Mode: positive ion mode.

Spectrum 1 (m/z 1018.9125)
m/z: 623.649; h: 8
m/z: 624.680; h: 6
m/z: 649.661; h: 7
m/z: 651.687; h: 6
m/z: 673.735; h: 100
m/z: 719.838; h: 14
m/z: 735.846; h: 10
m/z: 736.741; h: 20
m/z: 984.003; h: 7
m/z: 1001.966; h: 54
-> Tentative composition C67H120NO5+. Another ion of the same compound would help confirm this. Observed at 4341 s.

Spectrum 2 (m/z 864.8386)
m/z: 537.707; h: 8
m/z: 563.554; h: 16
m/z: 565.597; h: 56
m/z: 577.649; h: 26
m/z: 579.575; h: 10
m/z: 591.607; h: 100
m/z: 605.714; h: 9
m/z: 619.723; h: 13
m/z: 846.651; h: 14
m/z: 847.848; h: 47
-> Tentative composition C55H110NO5+. A better scan would help confirm this. Observed at 4334 s.

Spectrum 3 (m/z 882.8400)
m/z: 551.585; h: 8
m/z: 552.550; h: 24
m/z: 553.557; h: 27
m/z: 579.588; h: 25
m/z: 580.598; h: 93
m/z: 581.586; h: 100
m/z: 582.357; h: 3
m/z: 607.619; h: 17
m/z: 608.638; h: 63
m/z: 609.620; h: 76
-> Tentative composition C55H110NO6+. The selected precursor is its M+2 isotope peak. Observed at 4366 s.

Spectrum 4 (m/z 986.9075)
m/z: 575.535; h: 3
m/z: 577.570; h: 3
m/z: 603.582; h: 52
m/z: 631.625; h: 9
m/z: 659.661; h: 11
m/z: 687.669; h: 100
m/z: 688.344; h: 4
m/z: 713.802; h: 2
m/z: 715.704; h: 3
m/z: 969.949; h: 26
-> The ion is C63H120NO6+. A better scan would help confirm this. Observed at 4326 s.

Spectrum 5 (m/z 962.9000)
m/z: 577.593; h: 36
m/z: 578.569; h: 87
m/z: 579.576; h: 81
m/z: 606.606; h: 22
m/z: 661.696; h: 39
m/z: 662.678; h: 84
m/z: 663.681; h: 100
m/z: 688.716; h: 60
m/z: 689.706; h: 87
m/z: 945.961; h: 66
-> Tentative composition C61H118NO6+. The selected precursor is its M+2 isotope peak. Observed at 4340 s.

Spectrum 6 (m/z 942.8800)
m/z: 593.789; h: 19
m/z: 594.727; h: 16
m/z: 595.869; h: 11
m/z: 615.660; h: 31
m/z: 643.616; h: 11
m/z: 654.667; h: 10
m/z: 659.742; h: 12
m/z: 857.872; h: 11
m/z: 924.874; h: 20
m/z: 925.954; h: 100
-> Tentative composition C61H116NO5+. Observed at 4329 s.

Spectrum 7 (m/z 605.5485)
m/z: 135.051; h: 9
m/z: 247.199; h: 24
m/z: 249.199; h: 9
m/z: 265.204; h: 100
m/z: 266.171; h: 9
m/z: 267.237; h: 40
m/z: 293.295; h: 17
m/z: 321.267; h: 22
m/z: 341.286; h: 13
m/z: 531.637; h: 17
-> Tentative composition C39H73O4+. A better scan would help confirm this. Some main peaks are unassigned, so the spectrum may be mixed. Observed at 4342 s.

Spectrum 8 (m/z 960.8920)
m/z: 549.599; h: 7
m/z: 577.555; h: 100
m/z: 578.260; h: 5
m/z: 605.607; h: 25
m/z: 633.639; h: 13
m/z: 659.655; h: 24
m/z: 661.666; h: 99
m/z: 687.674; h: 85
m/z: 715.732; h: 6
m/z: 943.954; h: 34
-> Tentative composition C61H118NO6+. Observed at 4339 s.

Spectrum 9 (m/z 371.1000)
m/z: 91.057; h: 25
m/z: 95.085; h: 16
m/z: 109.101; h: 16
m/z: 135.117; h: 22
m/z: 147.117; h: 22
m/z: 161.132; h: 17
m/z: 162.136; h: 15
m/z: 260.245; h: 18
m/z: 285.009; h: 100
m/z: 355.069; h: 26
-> Likely siloxane background ion. (p = 0.95). Observed at 4364 s.

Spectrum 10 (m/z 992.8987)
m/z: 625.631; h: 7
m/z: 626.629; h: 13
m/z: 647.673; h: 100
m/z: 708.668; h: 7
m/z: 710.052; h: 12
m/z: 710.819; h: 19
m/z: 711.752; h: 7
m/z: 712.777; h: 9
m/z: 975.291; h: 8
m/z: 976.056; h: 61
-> Tentative composition C65H118NO5+. Another ion of the same compound would help confirm this. Observed at 4356 s.

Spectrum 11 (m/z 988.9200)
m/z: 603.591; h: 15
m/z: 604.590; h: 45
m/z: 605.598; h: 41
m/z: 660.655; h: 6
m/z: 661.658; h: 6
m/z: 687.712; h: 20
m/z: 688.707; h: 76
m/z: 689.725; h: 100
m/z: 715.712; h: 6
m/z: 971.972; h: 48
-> Tentative composition C63H120NO6+. The selected precursor is its M+2 isotope peak. Observed at 4336 s.

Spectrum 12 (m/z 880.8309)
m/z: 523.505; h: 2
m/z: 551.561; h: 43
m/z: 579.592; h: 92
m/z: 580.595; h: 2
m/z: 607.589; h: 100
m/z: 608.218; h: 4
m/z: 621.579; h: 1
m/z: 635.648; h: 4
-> Tentative composition C55H110NO6+. (p = 0.51). Observed at 4358 s.

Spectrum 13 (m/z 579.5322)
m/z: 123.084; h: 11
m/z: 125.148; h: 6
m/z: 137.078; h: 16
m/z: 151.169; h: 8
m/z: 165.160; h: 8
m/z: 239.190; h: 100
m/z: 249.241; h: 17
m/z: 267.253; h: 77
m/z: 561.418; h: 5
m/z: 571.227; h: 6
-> The ion is C37H71O4+. A better scan would help confirm this. Observed at 4284 s.

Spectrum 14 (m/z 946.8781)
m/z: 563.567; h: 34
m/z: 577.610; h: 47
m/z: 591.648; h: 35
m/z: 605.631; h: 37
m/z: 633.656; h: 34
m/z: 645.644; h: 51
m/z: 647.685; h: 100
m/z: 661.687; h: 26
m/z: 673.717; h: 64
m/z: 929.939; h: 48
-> Tentative composition C60H116NO6+. Observed at 4314 s.

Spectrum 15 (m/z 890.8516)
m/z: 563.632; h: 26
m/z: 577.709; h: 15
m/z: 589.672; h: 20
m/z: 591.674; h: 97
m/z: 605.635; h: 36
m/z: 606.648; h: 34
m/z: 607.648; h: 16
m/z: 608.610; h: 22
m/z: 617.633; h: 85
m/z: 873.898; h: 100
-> Tentative composition C57H112NO5+. A better scan would help confirm this. Observed at 4312 s.

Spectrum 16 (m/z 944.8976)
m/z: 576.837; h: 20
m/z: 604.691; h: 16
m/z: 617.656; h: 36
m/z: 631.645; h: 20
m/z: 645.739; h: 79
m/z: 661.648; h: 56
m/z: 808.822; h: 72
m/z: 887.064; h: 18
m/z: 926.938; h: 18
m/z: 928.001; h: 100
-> Tentative composition C61H118NO5+. A better scan would help confirm this. Observed at 4375 s.

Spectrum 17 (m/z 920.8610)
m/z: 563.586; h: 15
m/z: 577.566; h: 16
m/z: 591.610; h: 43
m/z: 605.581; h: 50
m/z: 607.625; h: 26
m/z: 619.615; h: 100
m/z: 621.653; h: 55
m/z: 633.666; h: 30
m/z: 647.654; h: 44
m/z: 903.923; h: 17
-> Tentative composition C58H114NO6+. Observed at 4345 s.

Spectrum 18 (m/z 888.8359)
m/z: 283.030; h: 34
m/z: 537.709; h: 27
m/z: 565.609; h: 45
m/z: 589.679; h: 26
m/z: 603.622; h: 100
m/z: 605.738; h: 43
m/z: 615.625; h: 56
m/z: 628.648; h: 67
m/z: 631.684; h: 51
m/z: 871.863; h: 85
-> Tentative composition C57H110NO5+. A better scan would help confirm this. Observed at 4304 s.

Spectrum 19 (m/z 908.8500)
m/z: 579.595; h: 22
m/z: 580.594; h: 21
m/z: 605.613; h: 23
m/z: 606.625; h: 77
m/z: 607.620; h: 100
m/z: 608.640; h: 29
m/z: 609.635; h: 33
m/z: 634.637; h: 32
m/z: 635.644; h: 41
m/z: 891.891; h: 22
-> Tentative composition C57H112NO6+. The selected precursor is its M+2 isotope peak. Observed at 4294 s.

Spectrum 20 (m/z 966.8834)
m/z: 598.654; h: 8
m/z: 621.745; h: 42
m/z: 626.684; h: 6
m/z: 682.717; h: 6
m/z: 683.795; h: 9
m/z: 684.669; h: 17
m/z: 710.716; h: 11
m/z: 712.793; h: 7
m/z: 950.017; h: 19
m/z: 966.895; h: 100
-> Tentative composition C61H117NNaO5+. Another ion of the same compound would help confirm this. Observed at 4373 s.

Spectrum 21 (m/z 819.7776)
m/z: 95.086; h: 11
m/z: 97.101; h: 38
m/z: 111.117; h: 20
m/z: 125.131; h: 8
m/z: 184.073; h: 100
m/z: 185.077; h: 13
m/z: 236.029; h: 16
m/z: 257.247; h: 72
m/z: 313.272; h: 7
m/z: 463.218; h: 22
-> By mass alone: 111.117 C8H15+, 97.101 C7H13+, 95.086 C7H11+. Observed at 4278 s.

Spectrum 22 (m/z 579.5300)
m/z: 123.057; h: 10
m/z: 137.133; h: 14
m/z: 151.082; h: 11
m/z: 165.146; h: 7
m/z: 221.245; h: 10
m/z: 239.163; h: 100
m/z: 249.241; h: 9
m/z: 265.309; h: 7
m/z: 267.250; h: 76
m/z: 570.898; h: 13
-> The ion is C37H71O4+. A better scan would help confirm this. Observed at 4368 s.

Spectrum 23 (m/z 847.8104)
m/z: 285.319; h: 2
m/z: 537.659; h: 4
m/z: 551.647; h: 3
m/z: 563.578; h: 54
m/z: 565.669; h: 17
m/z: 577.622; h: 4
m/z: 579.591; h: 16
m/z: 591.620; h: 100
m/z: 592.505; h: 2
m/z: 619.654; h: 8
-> Tentative composition C55H107O5+. A better scan would help confirm this. Some main peaks are unassigned, so the spectrum may be mixed. Observed at 4347 s.

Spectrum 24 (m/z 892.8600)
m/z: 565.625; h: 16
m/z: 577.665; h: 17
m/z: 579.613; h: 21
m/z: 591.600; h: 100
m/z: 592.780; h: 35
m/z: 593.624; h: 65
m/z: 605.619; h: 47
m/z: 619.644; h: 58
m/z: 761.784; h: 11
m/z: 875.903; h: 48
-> Tentative composition C57H112NO5+. The selected precursor is its M+2 isotope peak. Observed at 4331 s.

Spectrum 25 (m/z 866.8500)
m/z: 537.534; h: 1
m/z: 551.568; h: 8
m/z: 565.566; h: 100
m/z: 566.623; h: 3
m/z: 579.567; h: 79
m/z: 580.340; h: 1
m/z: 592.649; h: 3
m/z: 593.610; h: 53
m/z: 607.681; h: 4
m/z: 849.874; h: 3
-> Tentative composition C55H112NO5+. A better scan would help confirm this. Observed at 4344 s.

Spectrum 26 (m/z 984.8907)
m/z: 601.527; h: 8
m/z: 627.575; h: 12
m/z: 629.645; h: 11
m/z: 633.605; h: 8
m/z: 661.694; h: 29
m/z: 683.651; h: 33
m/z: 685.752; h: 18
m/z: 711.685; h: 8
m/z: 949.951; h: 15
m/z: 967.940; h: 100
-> Tentative composition C63H118NO6+. Observed at 4310 s.

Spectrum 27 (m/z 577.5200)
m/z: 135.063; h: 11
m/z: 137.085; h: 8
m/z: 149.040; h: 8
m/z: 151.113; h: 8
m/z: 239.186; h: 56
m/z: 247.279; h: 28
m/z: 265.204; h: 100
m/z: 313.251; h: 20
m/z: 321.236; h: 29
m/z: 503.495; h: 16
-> The ion is C37H69O4+. A better scan would help confirm this. Some main peaks are unassigned, so the spectrum may be mixed. Observed at 4301 s.

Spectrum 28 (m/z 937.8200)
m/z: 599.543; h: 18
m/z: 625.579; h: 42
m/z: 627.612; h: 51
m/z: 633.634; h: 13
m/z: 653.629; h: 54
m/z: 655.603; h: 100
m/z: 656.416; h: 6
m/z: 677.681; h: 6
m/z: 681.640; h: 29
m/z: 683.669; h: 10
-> Tentative composition C61H109O6+. Observed at 4290 s.

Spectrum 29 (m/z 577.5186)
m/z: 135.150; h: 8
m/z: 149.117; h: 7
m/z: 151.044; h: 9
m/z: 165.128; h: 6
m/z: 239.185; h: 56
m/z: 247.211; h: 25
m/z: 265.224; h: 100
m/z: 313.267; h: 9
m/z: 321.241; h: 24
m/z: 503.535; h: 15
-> The ion is C37H69O4+. A better scan would help confirm this. Some main peaks are unassigned, so the spectrum may be mixed. Observed at 4357 s.

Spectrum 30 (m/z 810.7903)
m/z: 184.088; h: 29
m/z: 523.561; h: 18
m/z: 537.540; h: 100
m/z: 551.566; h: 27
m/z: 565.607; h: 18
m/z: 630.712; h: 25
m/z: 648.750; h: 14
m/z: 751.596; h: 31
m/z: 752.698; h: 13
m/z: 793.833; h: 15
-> Tentative composition C51H104NO5+. A better scan would help confirm this. Some main peaks are unassigned, so the spectrum may be mixed. Observed at 4295 s.

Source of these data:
Organism: Homo sapiens
MS platform: LTQ Orbitrap Velos
Preparation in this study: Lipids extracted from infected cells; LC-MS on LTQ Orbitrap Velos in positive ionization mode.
Strain: 2B4
Time: 36 h post-infection
Method: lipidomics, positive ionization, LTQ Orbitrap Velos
Treatment: icSARS-CoV infection
Dose: MOI 5
Material: cells
Dataset: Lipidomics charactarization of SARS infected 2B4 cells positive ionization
Tags: proteomics
